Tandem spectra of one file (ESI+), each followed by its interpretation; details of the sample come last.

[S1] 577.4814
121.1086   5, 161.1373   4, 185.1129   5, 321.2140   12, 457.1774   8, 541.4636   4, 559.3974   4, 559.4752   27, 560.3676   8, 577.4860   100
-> Tentative composition C36H65O5+. tR 135 s.

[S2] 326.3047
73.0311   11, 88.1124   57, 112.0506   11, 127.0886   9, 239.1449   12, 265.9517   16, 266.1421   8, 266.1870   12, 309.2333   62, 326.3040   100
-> Fragments with one fitting formula: 112.0506 C4H6N3O+, 88.1124 C5H14N+. tR 204 s.

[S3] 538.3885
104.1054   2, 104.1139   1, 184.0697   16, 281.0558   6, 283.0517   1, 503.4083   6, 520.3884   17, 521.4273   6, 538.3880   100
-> Tentative composition C27H57NO7P+. This scan alone may not settle the call. tR 163 s.

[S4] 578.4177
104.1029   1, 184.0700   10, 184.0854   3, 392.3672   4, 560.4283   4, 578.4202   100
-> Ion formula C30H61NO7P+; adduct and structure open. tR 208 s.

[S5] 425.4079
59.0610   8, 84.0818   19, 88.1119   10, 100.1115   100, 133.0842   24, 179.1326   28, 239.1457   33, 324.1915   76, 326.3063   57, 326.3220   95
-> Fragments with one fitting formula: 100.1115 C6H14N+, 88.1119 C5H14N+, 84.0818 C5H10N+, 59.0610 C2H7N2+. tR 181 s.

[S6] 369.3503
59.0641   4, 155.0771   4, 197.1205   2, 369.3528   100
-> Tentative composition C27H45+. May be an in-source fragment. tR 170 s.

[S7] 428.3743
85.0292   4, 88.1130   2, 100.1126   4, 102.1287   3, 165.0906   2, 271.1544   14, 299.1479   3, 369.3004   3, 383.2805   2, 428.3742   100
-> Fragments with one fitting formula: 102.1287 C6H16N+, 100.1126 C6H14N+, 88.1130 C5H14N+, 85.0292 C4H5O2+. tR 139 s.

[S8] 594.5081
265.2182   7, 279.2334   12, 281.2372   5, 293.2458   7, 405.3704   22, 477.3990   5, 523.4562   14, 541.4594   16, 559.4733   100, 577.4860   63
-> C36H68NO5+; most likely C36H64O5 as [M+NH4]+. No structure assigned. Estimated probability 0.86. tR 189 s.
Fragment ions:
- 265.2182 = C17H29O2+
- 279.2334 = C18H31O2+
- 559.4733 = C36H63O4+
- 577.4860 = C36H65O5+

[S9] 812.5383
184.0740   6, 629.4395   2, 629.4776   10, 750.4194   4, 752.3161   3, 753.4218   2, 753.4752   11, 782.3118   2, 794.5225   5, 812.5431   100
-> Tentative composition C42H80NNaO10P+. This ion alone may not settle the call. tR 213 s.

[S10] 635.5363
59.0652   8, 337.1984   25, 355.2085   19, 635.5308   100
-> Tentative composition C38H71N2O5+. This ion alone may not settle the call. tR 187 s.

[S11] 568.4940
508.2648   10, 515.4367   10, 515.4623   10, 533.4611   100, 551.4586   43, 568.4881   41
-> Losses from the precursor: H2O + NH3 to 533.4611. Candidate ion formulas, none certain: C34H66NO5+ 0.59. tR 174 s.

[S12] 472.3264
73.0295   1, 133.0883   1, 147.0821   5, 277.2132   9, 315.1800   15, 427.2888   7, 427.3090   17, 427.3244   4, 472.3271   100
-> Losses from the precursor: CH3NO to 427.3090. Fragments with one fitting formula: 73.0295 C3H5O2+. tR 199 s.

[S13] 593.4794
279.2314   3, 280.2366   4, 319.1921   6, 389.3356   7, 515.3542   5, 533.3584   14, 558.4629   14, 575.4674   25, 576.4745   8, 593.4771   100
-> Ion formula C36H65O6+; adduct and structure open. This scan alone may not settle the call. Estimated probability 0.91. tR 135 s.
Fragment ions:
- 279.2314 = C18H31O2+
- 319.1921 = C19H27O4+
- 558.4629 = C36H62O4+•
- 575.4674 = C36H63O5+
- 576.4745 = C36H64O5+•
- 593.4771 = C36H65O6+ (precursor)

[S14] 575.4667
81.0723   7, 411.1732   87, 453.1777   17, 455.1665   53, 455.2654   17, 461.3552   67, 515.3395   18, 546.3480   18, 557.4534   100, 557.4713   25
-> Tentative composition C36H63O5+. This ion alone may not settle the call. tR 133 s.

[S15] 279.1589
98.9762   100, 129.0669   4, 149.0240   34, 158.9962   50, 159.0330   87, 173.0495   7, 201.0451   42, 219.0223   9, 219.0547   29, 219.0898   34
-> Probably not a sample metabolite as such: calcium adduct ion, CaC10H27N2O4+. Estimated probability 0.73. tR 227 s.

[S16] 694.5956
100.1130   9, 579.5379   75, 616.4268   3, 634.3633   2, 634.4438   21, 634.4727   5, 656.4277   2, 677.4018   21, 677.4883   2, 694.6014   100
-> Fragments with one fitting formula: 100.1130 C6H14N+. Candidate ion formulas, none certain: C42H80NO6+ 0.21. tR 154 s.

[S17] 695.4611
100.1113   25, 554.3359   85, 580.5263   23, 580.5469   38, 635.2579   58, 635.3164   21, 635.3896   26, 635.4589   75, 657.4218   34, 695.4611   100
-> No annotation. tR 149 s.

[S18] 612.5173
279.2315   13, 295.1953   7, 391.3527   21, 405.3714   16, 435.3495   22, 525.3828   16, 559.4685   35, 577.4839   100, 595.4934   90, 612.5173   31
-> Tentative composition C36H70NO6+. The call may need more than this one scan. Estimated probability 0.53. tR 136 s.
Fragment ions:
- 279.2315 = C18H31O2+
- 577.4839 = C36H65O5+
- 595.4934 = C36H67O6+
- 612.5173 = C36H70NO6+ (precursor)

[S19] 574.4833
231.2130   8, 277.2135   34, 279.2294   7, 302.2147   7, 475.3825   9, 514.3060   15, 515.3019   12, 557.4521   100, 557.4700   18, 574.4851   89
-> Ion formula C36H64NO4+; adduct and structure open. This scan alone may not settle the call. tR 207 s.

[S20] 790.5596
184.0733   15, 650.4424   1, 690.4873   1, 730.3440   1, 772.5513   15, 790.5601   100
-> Tentative composition C42H81NO10P+. Likely class: Glycerophospholipids. Estimated probability 0.90. tR 213 s.
Fragment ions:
- 184.0733 = C5H15NO4P+
- 650.4424 = C33H65NO9P+
- 690.4873 = C40H69NO6P+
- 772.5513 = C42H79NO9P+
- 790.5601 = C42H81NO10P+ (precursor)

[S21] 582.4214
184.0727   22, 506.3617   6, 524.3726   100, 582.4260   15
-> No confident match or formula. tR 135 s.

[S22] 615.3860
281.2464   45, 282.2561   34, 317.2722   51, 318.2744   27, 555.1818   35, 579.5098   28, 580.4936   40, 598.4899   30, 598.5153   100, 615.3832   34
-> Tentative composition C34H56NaO8+. This ion alone may not settle the call. tR 180 s.

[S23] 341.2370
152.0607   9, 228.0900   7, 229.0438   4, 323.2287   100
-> Probably not a sample metabolite as such: calcium adduct ion, CaC18H37O3+. Estimated probability 0.53. tR 188 s.

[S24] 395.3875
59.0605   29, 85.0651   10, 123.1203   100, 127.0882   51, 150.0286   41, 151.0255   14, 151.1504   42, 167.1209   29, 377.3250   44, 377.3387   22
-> Fragments with one fitting formula: 85.0651 C5H9O+, 59.0605 C2H7N2+. tR 222 s.

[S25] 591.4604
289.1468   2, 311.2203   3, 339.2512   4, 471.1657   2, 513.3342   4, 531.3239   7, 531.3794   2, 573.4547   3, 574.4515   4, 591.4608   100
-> Losses from the precursor: H2O to 573.4547. tR 133 s.

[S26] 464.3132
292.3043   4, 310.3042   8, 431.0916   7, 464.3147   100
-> Tentative composition C23H47NO6P+. This scan alone may not settle the call. tR 133 s.

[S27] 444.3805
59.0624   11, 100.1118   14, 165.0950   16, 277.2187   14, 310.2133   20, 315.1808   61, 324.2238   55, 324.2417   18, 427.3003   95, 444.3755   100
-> Fragments with one fitting formula: 100.1118 C6H14N+. tR 182 s.

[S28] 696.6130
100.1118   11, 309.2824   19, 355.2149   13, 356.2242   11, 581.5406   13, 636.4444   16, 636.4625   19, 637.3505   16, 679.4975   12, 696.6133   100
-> Tentative composition C42H82NO6+. This scan alone may not settle the call. tR 169 s.

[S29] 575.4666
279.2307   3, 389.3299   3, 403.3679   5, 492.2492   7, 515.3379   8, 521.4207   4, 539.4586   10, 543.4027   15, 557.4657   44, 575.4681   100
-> Ion formula C36H63O5+; adduct and structure open. This ion alone may not settle the call. tR 157 s.

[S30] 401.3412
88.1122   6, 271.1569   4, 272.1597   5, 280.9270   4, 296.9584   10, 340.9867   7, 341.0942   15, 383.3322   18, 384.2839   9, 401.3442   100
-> C27H45O2+; most likely C27H44O2 as [M+H]+. No structure assigned. tR 220 s.

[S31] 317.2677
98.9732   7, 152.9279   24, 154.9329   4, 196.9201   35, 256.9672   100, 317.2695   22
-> Tentative composition C18H37O4+. Some main peaks are unassigned, so the spectrum may be mixed. tR 165 s.

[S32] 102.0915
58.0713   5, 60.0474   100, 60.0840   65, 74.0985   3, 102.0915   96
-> Tentative composition C5H12NO+. tR 185 s.

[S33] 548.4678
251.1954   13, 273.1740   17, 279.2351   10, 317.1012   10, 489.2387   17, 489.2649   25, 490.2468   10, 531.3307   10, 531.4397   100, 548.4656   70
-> Candidate ion formulas, none certain: C34H62NO4+ 0.33. tR 205 s.

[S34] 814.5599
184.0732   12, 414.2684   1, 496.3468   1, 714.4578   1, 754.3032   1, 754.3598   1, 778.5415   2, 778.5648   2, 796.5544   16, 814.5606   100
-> Tentative composition C44H81NO10P+. Likely class: Glycerophospholipids. Estimated probability 0.83. tR 226 s.
Fragment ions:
- 184.0732 = C5H15NO4P+
- 778.5415 = C44H77NO8P+
- 796.5544 = C44H79NO9P+
- 814.5606 = C44H81NO10P+ (precursor)

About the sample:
Study design: Study of how chronic exercise training and an acute exercise session affect metabolic risk factors and adipose tissue in overweight adults. Adipose tissue was sampled before and one hour after a 1 h exercise session. Pooled plasma, lipid standards and experiment pools serve as controls.
Method: QTOF positive mode
Run type: pooled QC
Project: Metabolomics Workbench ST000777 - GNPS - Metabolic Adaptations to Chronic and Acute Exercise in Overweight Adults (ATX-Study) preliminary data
Tags: Metabolomics Workbench, ST000777, MS analysis
MassIVE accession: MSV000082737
